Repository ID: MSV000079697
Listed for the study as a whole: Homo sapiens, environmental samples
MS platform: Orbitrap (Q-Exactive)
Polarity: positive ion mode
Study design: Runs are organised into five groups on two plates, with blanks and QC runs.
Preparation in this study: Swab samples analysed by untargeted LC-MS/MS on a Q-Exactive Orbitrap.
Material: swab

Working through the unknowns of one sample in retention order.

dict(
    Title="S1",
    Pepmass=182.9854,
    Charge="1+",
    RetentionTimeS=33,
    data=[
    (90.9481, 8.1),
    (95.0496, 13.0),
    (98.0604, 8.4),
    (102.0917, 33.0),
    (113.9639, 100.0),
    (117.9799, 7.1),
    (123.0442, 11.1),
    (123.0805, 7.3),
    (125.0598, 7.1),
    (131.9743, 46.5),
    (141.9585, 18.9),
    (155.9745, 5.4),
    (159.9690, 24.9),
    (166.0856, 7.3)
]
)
Likely iron adduct ion: FeC5H7N2O2+.

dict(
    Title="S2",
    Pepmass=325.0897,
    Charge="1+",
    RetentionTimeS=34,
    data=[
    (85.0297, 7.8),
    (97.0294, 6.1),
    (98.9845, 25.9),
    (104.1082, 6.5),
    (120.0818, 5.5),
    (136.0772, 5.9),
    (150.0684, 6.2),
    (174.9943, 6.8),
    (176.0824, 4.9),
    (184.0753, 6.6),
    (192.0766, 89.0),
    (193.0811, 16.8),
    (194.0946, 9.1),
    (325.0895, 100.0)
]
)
Ion formula probably C13H18NaO8+. A better scan would help confirm this.
Annotated peaks: 325.0895 = C13H18NaO8+ (precursor); 194.0946 = C11H14O3+•; 97.0294 = C5H5O2+

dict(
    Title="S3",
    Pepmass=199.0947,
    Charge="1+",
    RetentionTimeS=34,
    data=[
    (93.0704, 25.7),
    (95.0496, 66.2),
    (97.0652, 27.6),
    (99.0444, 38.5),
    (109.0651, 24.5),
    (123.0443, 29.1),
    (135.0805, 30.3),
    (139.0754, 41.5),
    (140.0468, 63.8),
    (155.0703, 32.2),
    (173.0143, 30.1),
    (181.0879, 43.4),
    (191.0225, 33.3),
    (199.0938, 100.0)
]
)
Fragments with one fitting formula: 155.0703 C8H11O3+, 123.0443 C7H7O2+. No confident formula. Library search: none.
